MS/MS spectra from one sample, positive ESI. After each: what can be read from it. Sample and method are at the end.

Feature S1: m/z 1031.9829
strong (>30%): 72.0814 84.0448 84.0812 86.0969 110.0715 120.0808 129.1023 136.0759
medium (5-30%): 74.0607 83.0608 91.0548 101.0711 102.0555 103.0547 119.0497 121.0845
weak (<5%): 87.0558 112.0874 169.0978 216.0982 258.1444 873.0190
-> By mass alone: 136.0759 C8H10NO+, 120.0808 C8H10N+, 110.0715 C5H8N3+, 103.0547 C8H7+, 102.0555 C4H8NO2+, 101.0711 C4H9N2O+, 91.0548 C7H7+, 86.0969 C5H12N+, 84.0812 C5H10N+, 84.0448 C4H6NO+, 83.0608 C4H7N2+, 74.0607 C3H8NO+, 72.0814 C4H10N+. Often a marker: 136.0759 (tyrosine immonium), 120.0808 (phenylalanine immonium), 110.0715 (histidine immonium); isomers are possible. Eluted at 293 s.

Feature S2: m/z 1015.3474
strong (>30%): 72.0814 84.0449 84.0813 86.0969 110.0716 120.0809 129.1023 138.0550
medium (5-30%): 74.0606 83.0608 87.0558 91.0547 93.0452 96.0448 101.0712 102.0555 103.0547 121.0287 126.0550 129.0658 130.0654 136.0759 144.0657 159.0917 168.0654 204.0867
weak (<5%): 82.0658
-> By mass alone: 159.0917 C10H11N2+, 144.0657 C6H10NO3+, 136.0759 C8H10NO+, 130.0654 C9H8N+, 129.0658 C5H9N2O2+, 120.0809 C8H10N+, 110.0716 C5H8N3+, 103.0547 C8H7+, 102.0555 C4H8NO2+, 101.0712 C4H9N2O+, 96.0448 C5H6NO+, 93.0452 C5H5N2+, 91.0547 C7H7+, 87.0558 C3H7N2O+, 86.0969 C5H12N+, 84.0813 C5H10N+, 84.0449 C4H6NO+, 83.0608 C4H7N2+, 74.0606 C3H8NO+, 72.0814 C4H10N+. Often a marker: 136.0759 (tyrosine immonium), 120.0809 (phenylalanine immonium), 110.0716 (histidine immonium); isomers are possible. Eluted at 314 s.

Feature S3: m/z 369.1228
strong (>30%): 166.0611 [C7H8N3O2+] 180.0768 [C8H10N3O2+ (loss of C7H11NO3S)] 337.0959
medium (5-30%): 92.0498 [C6H6N+] 108.0445 [C6H6NO+] 156.0112 [C6H6NO2S+] 182.0925 [C8H12N3O2+ (loss of C7H9NO3S)] 278.8183
-> C15H21N4O5S+; most likely C15H20N4O5S as [M+H]+. No structure assigned. Estimated probability 0.98. Eluted at 323 s.

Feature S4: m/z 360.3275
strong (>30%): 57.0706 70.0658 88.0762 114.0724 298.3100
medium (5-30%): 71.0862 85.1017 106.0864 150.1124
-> By mass alone: 150.1124 C6H16NO3+, 106.0864 C4H12NO2+, 88.0762 C4H10NO+, 85.1017 C6H13+, 71.0862 C5H11+, 70.0658 C4H8N+, 57.0706 C4H9+. Often a marker: 70.0658 (proline immonium); isomers are possible. Eluted at 360 s.

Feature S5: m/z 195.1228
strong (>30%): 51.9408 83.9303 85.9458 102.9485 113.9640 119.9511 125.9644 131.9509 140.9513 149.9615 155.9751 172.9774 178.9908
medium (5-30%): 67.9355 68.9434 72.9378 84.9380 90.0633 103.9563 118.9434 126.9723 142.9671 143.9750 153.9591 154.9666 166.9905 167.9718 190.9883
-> Reads as inorganic or metal-containing ion. Estimated probability 0.80. Eluted at 472 s.

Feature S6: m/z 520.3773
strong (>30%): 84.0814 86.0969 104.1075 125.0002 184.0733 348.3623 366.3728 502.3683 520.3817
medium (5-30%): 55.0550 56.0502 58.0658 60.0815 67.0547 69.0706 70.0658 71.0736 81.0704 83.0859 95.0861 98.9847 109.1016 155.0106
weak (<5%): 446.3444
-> Precursor loses H2O to 502.3683. Candidate ion formulas, none certain: C27H55NO6P+, score 0.84. Top candidate: [M+H]+ of C27H54NO6P. If C27H55NO6P+: peaks explained: 502.3683 C27H53NO5P+, 366.3728 C24H48NO+, 348.3623 C24H46N+, 184.0733 C5H15NO4P+, 155.0106 C3H8O5P+, 125.0002 C2H6O4P+, 109.1016 C8H13+, 104.1075 C5H14NO+, 98.9847 H4O4P+, 95.0861 C7H11+, 86.0969 C5H12N+, 84.0814 C5H10N+, 83.0859 C6H11+, 81.0704 C6H9+, 70.0658 C4H8N+, 69.0706 C5H9+, 67.0547 C5H7+, 60.0815 C3H10N+, 58.0658 C3H8N+, 56.0502 C3H6N+, 55.0550 C4H7+. Eluted at 479 s.

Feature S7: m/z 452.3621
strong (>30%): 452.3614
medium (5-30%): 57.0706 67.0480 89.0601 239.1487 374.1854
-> By mass alone: 89.0601 C4H9O2+, 57.0706 C4H9+. Often a marker: 89.0601 (polyethylene glycol unit); isomers are possible. Eluted at 628 s.

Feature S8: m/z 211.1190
strong (>30%): 56.0502 [C3H6N+ (loss of C6H9N3O2)] 67.0549 [C5H7+ (loss of C4H8N4O2)] 81.0705 [C6H9+ (loss of C3H6N4O2)] 83.0609 [C4H7N2+ (loss of C5H8N2O2)] 95.0860 [C7H11+ (loss of C2H4N4O2)] 97.0765 [C5H9N2+ (loss of C4H6N2O2)] 109.1014 110.0717 [C5H8N3+ (loss of C4H7NO2)] 112.0873 [C5H10N3+ (loss of C4H5NO2)] 124.0870 [C6H10N3+ (loss of C3H5NO2)] 165.1133 [C8H13N4+ (loss of CH2O2)]
medium (5-30%): 55.0551 [C4H7+ (loss of C5H8N4O2)] 57.0706 [C4H9+ (loss of C5H6N4O2)] 59.0612 [C2H7N2+ (loss of C7H8N2O2)] 68.0501 [C4H6N+ (loss of C5H9N3O2)] 69.0707 [C5H9+ (loss of C4H6N4O2)] 70.0660 [C4H8N+ (loss of C5H7N3O2)] 81.0454 [C4H5N2+ (loss of C5H10N2O2)] 83.0860 [C6H11+ (loss of C3H4N4O2)] 93.0705 [C7H9+ (loss of C2H6N4O2)] 95.0608 [C5H7N2+ (loss of C4H8N2O2)] 98.9847 119.0858 122.0717 [C6H8N3+ (loss of C3H7NO2)] 136.0870 [C7H10N3+ (loss of C2H5NO2)] 170.0961 175.1480 211.1192 [C9H15N4O2+ (precursor)]
-> Tentative composition C9H15N4O2+. This scan alone may not settle the call. Estimated probability 0.73. Eluted at 633 s.

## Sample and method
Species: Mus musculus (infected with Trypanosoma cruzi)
Mass spectrometer: Q Exactive
This injection: treatment: vehicle; latitude and longitude as deposited: 35.19 N, 97.44 W; health: acute Chagas disease; material: blood plasma; method: polar C18, positive mode, Q Exactive; extract: methanol (100%)
Dataset: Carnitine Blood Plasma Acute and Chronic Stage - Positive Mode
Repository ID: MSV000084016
